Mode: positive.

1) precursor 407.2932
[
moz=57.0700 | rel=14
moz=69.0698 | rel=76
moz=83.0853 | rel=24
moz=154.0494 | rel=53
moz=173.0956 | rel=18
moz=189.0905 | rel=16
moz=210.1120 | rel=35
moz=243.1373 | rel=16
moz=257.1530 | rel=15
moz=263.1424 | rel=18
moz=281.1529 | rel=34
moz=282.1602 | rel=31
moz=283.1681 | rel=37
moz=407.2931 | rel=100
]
C28H39O2+; most likely C28H38O2 as [M+H]+. No structure assigned. Eluted at 500 s.
Assigned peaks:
  407.2931 = C28H39O2+ precursor
  283.1681 = C19H23O2+
  282.1602 = C19H22O2+•
  281.1529 = C19H21O2+
  263.1424 = C19H19O+
  257.1530 = C17H21O2+
  243.1373 = C16H19O2+
  189.0905 = C12H13O2+
  173.0956 = C12H13O+
  83.0853 = C6H11+
  69.0698 = C5H9+
  57.0700 = C4H9+

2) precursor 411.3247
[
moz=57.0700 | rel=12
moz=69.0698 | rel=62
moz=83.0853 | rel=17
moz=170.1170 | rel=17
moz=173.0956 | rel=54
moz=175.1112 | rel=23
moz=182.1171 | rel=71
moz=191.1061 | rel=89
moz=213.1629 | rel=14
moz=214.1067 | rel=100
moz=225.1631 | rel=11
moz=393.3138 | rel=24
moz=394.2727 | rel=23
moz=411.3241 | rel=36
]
The ion is C28H43O2+. Eluted at 511 s.
Assigned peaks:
  411.3241 = C28H43O2+ precursor
  393.3138 = C28H41O+ loss of H2O
  225.1631 = C17H21+
  213.1629 = C16H21+
  191.1061 = C12H15O2+
  175.1112 = C12H15O+
  173.0956 = C12H13O+
  83.0853 = C6H11+
  69.0698 = C5H9+
  57.0700 = C4H9+

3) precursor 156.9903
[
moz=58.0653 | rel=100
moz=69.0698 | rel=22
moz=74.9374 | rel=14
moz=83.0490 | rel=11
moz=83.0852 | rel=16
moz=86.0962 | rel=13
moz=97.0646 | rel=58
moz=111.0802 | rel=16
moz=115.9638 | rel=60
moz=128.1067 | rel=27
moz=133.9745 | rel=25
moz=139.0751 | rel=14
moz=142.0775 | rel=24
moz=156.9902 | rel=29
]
Unassigned. Eluted at 496 s.

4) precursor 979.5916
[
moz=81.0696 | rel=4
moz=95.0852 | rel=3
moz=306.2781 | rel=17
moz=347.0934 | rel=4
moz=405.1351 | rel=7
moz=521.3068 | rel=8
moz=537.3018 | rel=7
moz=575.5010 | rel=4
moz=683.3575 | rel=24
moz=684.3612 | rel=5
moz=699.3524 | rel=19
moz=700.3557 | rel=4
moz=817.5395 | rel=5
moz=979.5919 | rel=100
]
Precursor loses C6H10O5 to 817.5395. Small ions: 95.0852 C7H11+, 81.0696 C6H9+. Eluted at 506 s.

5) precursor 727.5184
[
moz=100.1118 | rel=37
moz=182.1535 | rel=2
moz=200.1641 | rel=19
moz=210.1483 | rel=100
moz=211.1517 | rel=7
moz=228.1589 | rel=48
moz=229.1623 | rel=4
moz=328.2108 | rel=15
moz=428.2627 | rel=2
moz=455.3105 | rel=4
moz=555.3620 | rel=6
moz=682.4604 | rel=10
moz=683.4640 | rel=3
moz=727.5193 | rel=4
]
Ion formula probably C38H71N4O9+. Eluted at 490 s.
Assigned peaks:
  727.5193 = C38H71N4O9+ precursor
  682.4604 = C36H64N3O9+ loss of C2H7N
  555.3620 = C29H51N2O8+
  328.2108 = C17H30NO5+
  228.1589 = C12H22NO3+
  210.1483 = C12H20NO2+
  200.1641 = C11H22NO2+
  100.1118 = C6H14N+

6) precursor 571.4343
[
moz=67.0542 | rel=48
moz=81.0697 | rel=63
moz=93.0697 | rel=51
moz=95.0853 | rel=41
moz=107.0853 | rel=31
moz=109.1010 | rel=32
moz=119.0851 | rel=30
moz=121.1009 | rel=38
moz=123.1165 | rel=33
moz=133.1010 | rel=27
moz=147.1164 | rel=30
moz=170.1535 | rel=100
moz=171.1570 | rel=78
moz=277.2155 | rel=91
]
The ion is C36H59O5+. Eluted at 505 s.
Assigned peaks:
  277.2155 = C18H29O2+
  147.1164 = C11H15+
  133.1010 = C10H13+
  123.1165 = C9H15+
  121.1009 = C9H13+
  119.0851 = C9H11+
  109.1010 = C8H13+
  107.0853 = C8H11+
  95.0853 = C7H11+
  93.0697 = C7H9+
  81.0697 = C6H9+
  67.0542 = C5H7+

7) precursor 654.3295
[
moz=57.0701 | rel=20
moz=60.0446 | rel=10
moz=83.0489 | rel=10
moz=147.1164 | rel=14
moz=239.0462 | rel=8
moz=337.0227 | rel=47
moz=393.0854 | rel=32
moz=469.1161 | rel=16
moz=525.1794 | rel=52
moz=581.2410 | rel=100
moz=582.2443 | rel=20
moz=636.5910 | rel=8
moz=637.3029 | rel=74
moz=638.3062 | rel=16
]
[M+NH4]+ of C33H50O8P2; best candidate, uncertain: CC(C)(C)c1ccc(OP2(=O)OCC3(CO2)COP(=O)(Oc2ccc(C(C)(C)C)cc2C(C)(C)C)OC3)c(C(C)(C)C)c1. Eluted at 498 s.
Assigned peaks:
  637.3029 = C33H51O8P2+ loss of NH3
  581.2410 = C29H43O8P2+ loss of C4H11N
  525.1794 = C25H35O8P2+
  469.1161 = C21H27O8P2+
  393.0854 = C15H23O8P2+
  337.0227 = C11H15O8P2+
  239.0462 = C11H12O4P+
  147.1164 = C11H15+
  83.0489 = C5H7O+
  57.0701 = C4H9+
Possible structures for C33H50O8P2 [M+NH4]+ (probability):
  63% CC(C)(C)c1ccc(OP2(=O)OCC3(CO2)COP(=O)(Oc2ccc(C(C)(C)C)cc2C(C)(C)C)OC3)c(C(C)(C)C)c1
  37% not listed

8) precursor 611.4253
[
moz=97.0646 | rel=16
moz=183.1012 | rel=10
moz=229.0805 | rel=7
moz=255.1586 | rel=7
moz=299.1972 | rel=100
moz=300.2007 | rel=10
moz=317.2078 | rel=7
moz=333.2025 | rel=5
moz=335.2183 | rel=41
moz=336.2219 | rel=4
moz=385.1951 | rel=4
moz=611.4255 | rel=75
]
Ion formula probably C36H60NaO6+. Another ion of the same compound would help confirm this. Eluted at 508 s.
Assigned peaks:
  611.4255 = C36H60NaO6+ precursor
  335.2183 = C18H32NaO4+
  333.2025 = C18H30NaO4+
  317.2078 = C18H30NaO3+
  299.1972 = C18H28NaO2+
  255.1586 = C14H23O4+
  183.1012 = C10H15O3+
  97.0646 = C6H9O+

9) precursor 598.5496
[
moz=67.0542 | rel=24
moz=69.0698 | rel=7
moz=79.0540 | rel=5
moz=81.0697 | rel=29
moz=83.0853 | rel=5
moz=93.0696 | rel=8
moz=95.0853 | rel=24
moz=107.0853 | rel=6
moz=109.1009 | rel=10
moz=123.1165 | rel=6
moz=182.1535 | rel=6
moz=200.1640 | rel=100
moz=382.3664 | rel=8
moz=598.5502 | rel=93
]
Small ions: 123.1165 C9H15+, 109.1009 C8H13+, 107.0853 C8H11+, 95.0853 C7H11+, 93.0696 C7H9+, 83.0853 C6H11+, 81.0697 C6H9+, 79.0540 C6H7+, 69.0698 C5H9+, 67.0542 C5H7+. Candidate ion formulas, none certain: C35H72N3O4+ (score 0.13, explains 97%). Eluted at 501 s.

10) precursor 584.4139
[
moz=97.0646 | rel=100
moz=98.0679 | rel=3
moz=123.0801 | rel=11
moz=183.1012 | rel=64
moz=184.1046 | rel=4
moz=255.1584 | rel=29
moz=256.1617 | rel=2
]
Ion formula probably C32H58NO8+. Eluted at 498 s.
Assigned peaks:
  255.1584 = C14H23O4+
  183.1012 = C10H15O3+
  123.0801 = C8H11O+
  97.0646 = C6H9O+

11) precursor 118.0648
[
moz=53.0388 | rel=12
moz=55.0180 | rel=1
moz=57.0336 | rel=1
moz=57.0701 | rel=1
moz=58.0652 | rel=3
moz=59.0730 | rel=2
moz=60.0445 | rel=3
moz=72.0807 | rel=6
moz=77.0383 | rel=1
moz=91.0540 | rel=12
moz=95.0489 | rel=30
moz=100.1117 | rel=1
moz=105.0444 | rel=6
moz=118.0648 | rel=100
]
The ion is C8H8N+. Eluted at 499 s.

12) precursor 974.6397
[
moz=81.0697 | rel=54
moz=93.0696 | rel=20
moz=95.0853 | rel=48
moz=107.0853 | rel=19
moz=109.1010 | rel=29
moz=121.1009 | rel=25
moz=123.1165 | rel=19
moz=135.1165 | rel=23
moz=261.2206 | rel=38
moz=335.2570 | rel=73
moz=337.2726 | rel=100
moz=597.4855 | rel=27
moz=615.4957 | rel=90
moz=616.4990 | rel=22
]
Small ions: 135.1165 C10H15+, 123.1165 C9H15+, 121.1009 C9H13+, 109.1010 C8H13+, 107.0853 C8H11+, 95.0853 C7H11+, 93.0696 C7H9+, 81.0697 C6H9+. Eluted at 508 s.

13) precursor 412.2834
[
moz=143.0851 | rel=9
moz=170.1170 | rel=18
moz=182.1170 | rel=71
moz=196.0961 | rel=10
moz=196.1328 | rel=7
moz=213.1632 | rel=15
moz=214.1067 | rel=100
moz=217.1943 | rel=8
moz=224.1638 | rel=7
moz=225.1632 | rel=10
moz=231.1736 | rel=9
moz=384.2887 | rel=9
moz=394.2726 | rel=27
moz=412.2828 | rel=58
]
The ion is C26H38NO3+. Likely class: Prenol lipids. Eluted at 504 s.
Assigned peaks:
  412.2828 = C26H38NO3+ precursor
  394.2726 = C26H36NO2+ loss of H2O
  384.2887 = C25H38NO2+ loss of CO
  231.1736 = C16H23O+
  225.1632 = C17H21+
  224.1638 = C13H22NO2+
  217.1943 = C16H25+
  213.1632 = C16H21+
  196.1328 = C11H18NO2+
  196.0961 = C10H14NO3+
  182.1170 = C10H16NO2+
  170.1170 = C9H16NO2+
  143.0851 = C11H11+

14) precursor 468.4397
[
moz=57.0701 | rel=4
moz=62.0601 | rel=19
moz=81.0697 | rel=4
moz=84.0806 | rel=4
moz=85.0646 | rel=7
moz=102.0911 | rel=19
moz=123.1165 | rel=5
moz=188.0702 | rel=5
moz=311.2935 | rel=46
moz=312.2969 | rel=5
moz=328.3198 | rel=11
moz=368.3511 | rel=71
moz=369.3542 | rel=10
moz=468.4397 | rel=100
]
Likely CCCCCCCCCCCCCCCCCC(=O)OCCN1C(C)(C)CC(O)CC1(C)C or a close isomer (C29H57NO3, [M+H]+). Likely class: Fatty Acyls. Eluted at 493 s.
Assigned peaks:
  468.4397 = C29H58NO3+ precursor
  368.3511 = C23H46NO2+
  328.3198 = C20H42NO2+
  311.2935 = C20H39O2+
  123.1165 = C9H15+
  102.0911 = C5H12NO+
  85.0646 = C5H9O+
  84.0806 = C5H10N+
  81.0697 = C6H9+
  62.0601 = C2H8NO+
  57.0701 = C4H9+
Possible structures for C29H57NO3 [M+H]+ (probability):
  71% CCCCCCCCCCCCCCCCCC(=O)OCCN1C(C)(C)CC(O)CC1(C)C
  29% not listed

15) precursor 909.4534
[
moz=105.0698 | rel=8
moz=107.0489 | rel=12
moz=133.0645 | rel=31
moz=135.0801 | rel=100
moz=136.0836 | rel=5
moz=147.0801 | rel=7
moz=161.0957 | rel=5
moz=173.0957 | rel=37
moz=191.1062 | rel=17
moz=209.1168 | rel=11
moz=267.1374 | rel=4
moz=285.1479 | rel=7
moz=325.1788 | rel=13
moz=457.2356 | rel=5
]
[M+H]+ of C57H64O10; best candidate, uncertain: CC(C)(c1ccc(OCC(O)COc2ccc(C(C)(C)c3ccc(OCC4CO4)cc3)cc2)cc1)c1ccc(OCC(O)COc2ccc(C(C)(C)c3ccc(OCC4CO4)cc3)cc2)cc1. Eluted at 502 s.
Assigned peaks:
  457.2356 = C30H33O4+
  325.1788 = C21H25O3+
  285.1479 = C18H21O3+
  209.1168 = C12H17O3+
  191.1062 = C12H15O2+
  173.0957 = C12H13O+
  161.0957 = C11H13O+
  147.0801 = C10H11O+
  135.0801 = C9H11O+
  133.0645 = C9H9O+
  107.0489 = C7H7O+
  105.0698 = C8H9+
Possible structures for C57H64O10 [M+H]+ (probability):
  56% CC(C)(c1ccc(OCC(O)COc2ccc(C(C)(C)c3ccc(OCC4CO4)cc3)cc2)cc1)c1ccc(OCC(O)COc2ccc(C(C)(C)c3ccc(OCC4CO4)cc3)cc2)cc1
  44% not listed

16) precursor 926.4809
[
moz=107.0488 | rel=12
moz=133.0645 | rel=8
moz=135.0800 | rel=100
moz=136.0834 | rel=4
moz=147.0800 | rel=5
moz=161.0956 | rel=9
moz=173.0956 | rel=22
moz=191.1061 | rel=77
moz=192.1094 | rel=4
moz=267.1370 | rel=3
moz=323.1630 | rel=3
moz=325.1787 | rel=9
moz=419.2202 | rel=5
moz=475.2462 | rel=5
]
[M+NH4]+ of C57H64O10; best candidate, uncertain: CC(C)(c1ccc(OCC(O)COc2ccc(C(C)(C)c3ccc(OCC4CO4)cc3)cc2)cc1)c1ccc(OCC(O)COc2ccc(C(C)(C)c3ccc(OCC4CO4)cc3)cc2)cc1. Likely class: Benzene and substituted derivatives. Eluted at 501 s.
Assigned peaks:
  475.2462 = C30H35O5+
  419.2202 = C27H31O4+
  325.1787 = C21H25O3+
  191.1061 = C12H15O2+
  173.0956 = C12H13O+
  161.0956 = C11H13O+
  147.0800 = C10H11O+
  135.0800 = C9H11O+
  133.0645 = C9H9O+
  107.0488 = C7H7O+
Possible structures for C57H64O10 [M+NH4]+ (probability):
  65% CC(C)(c1ccc(OCC(O)COc2ccc(C(C)(C)c3ccc(OCC4CO4)cc3)cc2)cc1)c1ccc(OCC(O)COc2ccc(C(C)(C)c3ccc(OCC4CO4)cc3)cc2)cc1
  35% not listed

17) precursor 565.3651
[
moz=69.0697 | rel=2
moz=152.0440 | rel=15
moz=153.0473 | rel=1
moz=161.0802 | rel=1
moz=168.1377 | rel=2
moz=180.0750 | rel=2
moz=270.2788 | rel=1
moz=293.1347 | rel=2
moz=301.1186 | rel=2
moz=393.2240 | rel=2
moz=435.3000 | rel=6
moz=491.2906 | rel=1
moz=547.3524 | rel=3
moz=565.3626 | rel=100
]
Ion formula probably C29H54N2NaO5S+. A better scan would help confirm this. Eluted at 494 s.
Assigned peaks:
  565.3626 = C29H54N2NaO5S+ precursor
  547.3524 = C29H52N2NaO4S+ loss of H2O
  491.2906 = C25H44N2NaO4S+ loss of C4H10O
  435.3000 = C23H44N2NaO2S+
  270.2788 = C17H36NO+
  168.1377 = C10H18NO+
  161.0802 = C7H13O4+
  69.0697 = C5H9+
Possible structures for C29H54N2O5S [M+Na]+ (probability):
  9% CCCCCCCCC=CCCCCCCCC(=O)SCCNC(=O)CCNC(=O)C(O)C(C)(C)CO (in silico)
  3% CCCCCCCCC=CCCCCCCCC(=O)NCCSC(=O)CCNC(=O)C(O)C(C)(C)CO
  88% not listed

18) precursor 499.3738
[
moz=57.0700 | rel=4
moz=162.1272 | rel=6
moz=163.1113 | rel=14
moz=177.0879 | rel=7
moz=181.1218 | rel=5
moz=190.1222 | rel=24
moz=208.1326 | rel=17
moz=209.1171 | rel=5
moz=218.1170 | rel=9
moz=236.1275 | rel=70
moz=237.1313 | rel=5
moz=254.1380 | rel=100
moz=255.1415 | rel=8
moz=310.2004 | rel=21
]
Ion formula probably C27H51N2O6+. Eluted at 500 s.
Assigned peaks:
  310.2004 = C17H28NO4+
  254.1380 = C13H20NO4+
  236.1275 = C13H18NO3+
  218.1170 = C13H16NO2+
  209.1171 = C12H17O3+
  208.1326 = C12H18NO2+
  190.1222 = C12H16NO+
  181.1218 = C11H17O2+
  163.1113 = C11H15O+
  162.1272 = C11H16N+
  57.0700 = C4H9+

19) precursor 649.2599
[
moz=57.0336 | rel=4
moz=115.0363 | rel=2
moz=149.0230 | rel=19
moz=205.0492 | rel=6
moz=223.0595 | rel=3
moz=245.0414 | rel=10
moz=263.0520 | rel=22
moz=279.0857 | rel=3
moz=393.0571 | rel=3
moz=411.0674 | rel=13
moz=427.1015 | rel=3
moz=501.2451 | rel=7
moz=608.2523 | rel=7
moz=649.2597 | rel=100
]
C34H42NaO11+; most likely C34H42O11 as [M+Na]+. No structure assigned. Eluted at 492 s.
Assigned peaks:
  649.2597 = C34H42NaO11+ precursor
  501.2451 = C26H38NaO8+
  427.1015 = C22H19O9+
  411.0674 = C19H16NaO9+
  393.0571 = C19H14NaO8+
  279.0857 = C14H15O6+
  263.0520 = C11H12NaO6+
  245.0414 = C11H10NaO5+
  223.0595 = C11H11O5+
  205.0492 = C11H9O4+
  149.0230 = C8H5O3+
  115.0363 = C3H8NaO3+
  57.0336 = C3H5O+

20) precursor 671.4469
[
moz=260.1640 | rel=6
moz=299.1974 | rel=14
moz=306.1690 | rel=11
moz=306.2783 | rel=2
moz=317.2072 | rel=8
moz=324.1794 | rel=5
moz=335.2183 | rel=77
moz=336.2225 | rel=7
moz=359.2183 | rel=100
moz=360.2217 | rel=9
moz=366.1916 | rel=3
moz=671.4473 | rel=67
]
Ion formula probably C38H64NaO8+. A better scan would help confirm this. Eluted at 495 s.
Assigned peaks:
  671.4473 = C38H64NaO8+ precursor
  359.2183 = C20H32NaO4+
  335.2183 = C18H32NaO4+
  317.2072 = C18H30NaO3+
  299.1974 = C18H28NaO2+

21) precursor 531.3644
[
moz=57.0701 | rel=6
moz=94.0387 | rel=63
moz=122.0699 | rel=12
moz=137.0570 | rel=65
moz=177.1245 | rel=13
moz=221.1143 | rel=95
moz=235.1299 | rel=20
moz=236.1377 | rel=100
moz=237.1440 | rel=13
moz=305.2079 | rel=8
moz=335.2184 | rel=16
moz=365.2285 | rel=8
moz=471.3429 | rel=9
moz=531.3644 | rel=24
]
C30H52NaO6+; most likely C30H52O6 as [M+Na]+. No structure assigned. Eluted at 508 s.
Assigned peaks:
  531.3644 = C30H52NaO6+ precursor
  471.3429 = C28H48NaO4+ loss of C2H4O2
  365.2285 = C19H34NaO5+
  335.2184 = C18H32NaO4+
  305.2079 = C17H30NaO3+
  235.1299 = C12H20NaO3+
  221.1143 = C11H18NaO3+
  177.1245 = C10H18NaO+
  137.0570 = C6H10NaO2+
  57.0701 = C4H9+

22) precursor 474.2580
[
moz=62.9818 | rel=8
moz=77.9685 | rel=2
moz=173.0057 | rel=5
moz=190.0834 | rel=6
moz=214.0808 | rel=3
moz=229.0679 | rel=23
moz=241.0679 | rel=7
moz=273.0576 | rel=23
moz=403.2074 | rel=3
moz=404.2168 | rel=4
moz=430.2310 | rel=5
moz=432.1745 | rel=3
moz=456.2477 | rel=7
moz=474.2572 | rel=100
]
Precursor loses H2O to 456.2477. Eluted at 509 s.

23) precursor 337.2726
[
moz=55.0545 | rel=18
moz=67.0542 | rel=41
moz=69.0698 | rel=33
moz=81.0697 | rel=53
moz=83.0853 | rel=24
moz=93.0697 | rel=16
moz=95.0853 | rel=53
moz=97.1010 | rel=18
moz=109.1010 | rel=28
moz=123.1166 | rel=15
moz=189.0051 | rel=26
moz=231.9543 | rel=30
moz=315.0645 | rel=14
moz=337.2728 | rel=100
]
Tentatively the lipid MG 18:2 (C21H38O4, [M+H-H2O]+). Eluted at 495 s.
Assigned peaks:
  337.2728 = C21H37O3+ precursor
  123.1166 = C9H15+
  109.1010 = C8H13+
  97.1010 = C7H13+
  95.0853 = C7H11+
  93.0697 = C7H9+
  83.0853 = C6H11+
  81.0697 = C6H9+
  69.0698 = C5H9+
  67.0542 = C5H7+
  55.0545 = C4H7+

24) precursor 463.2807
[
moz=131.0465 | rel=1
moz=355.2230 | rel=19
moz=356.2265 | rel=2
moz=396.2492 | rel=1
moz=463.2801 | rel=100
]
C28H40NaO4+; most likely C28H40O4 as [M+Na]+. No structure assigned. Eluted at 510 s.
Assigned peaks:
  463.2801 = C28H40NaO4+ precursor
  355.2230 = C21H32NaO3+
  131.0465 = C7H8NaO+
Possible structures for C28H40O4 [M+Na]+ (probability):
  48% Jiangxienone, CC(C)C(C)C=CC(C)C1CCC2C(=CC(=O)OC3(C)CCC=CC3=O)C(=O)CCC21C
  52% not listed

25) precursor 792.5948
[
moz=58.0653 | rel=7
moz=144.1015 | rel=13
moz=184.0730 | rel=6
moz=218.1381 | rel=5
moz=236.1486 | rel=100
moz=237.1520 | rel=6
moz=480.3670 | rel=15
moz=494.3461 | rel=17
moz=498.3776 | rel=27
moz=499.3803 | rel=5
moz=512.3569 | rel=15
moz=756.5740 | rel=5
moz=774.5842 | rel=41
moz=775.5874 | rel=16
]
Precursor loses H2O to 774.5842. Small ions: 144.1015 C7H14NO2+, 58.0653 C3H8N+. Eluted at 504 s.

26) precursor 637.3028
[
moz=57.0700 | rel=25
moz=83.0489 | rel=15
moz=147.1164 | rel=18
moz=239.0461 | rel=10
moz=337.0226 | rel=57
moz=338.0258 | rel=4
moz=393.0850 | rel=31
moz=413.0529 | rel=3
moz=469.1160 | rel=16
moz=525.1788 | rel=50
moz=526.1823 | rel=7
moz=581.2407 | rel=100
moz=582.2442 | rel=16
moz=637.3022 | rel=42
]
Ion formula probably C33H51O8P2+. Eluted at 497 s.
Assigned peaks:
  637.3022 = C33H51O8P2+ precursor
  581.2407 = C29H43O8P2+ loss of C4H8
  525.1788 = C25H35O8P2+
  469.1160 = C21H27O8P2+
  393.0850 = C15H23O8P2+
  337.0226 = C11H15O8P2+
  239.0461 = C11H12O4P+
  147.1164 = C11H15+
  83.0489 = C5H7O+
  57.0700 = C4H9+
Possible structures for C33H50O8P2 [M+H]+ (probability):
  47% CC(C)(C)c1ccc(OP2(=O)OCC3(CO2)COP(=O)(Oc2ccc(C(C)(C)C)cc2C(C)(C)C)OC3)c(C(C)(C)C)c1
  53% not listed

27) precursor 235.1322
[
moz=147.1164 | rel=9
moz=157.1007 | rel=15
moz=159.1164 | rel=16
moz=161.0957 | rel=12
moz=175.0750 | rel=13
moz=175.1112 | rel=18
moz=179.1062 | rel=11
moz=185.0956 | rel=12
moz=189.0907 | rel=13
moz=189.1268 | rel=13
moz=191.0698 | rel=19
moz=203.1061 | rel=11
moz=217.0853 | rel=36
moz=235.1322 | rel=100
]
C14H19O3+; most likely C14H18O3 as [M+H]+. No structure assigned. Likely class: Pyrans. Eluted at 509 s.
Assigned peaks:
  235.1322 = C14H19O3+ precursor
  203.1061 = C13H15O2+ loss of CH4O
  191.0698 = C11H11O3+ loss of C3H8
  189.1268 = C13H17O+ loss of CH2O2
  189.0907 = C12H13O2+ loss of C2H6O
  185.0956 = C13H13O+ loss of CH6O2
  179.1062 = C11H15O2+ loss of C3H4O
  175.1112 = C12H15O+ loss of C2H4O2
  175.0750 = C11H11O2+ loss of C3H8O
  161.0957 = C11H13O+ loss of C3H6O2
  159.1164 = C12H15+ loss of C2H4O3
  157.1007 = C12H13+ loss of C2H6O3
  147.1164 = C11H15+ loss of C3H4O3
Possible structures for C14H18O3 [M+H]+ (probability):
  28% Phomenin B, CC=C(C)C=C(C)c1cc(OC)c(C)c(=O)o1
  14% CC=C(C)C=C(C)c1oc(=O)cc(OC)c1C
  4% CCC=C(C)C=Cc1cc(OC)c(C)c(=O)o1
  54% not listed

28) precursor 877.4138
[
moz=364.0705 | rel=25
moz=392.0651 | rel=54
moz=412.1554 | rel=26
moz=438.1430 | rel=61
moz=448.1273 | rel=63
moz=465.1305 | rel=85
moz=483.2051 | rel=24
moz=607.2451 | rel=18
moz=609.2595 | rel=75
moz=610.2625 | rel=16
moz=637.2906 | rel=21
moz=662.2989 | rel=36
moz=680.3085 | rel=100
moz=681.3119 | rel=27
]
Unknown. Eluted at 504 s.

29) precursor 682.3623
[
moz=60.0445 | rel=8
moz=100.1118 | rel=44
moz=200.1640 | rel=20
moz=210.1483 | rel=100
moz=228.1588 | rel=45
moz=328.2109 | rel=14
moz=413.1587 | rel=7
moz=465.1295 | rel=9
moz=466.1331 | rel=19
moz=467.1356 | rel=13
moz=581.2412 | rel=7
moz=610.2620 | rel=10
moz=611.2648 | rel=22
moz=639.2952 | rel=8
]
Small ions: 100.1118 C6H14N+, 60.0445 C2H6NO+. Eluted at 498 s.

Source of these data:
Organism or sample type: Alternaria
MS platform: Q Exactive
Study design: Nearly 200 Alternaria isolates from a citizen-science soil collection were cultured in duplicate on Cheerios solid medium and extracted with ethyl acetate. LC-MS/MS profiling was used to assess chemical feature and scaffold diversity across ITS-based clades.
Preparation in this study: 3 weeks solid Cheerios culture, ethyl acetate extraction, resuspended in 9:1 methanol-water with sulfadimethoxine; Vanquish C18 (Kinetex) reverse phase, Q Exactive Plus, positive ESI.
Time: 3 weeks
Method: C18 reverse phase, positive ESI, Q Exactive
Extract: ethyl acetate
Material: fungal culture extract
Title: Chemical and Genetic Fungal Diversity
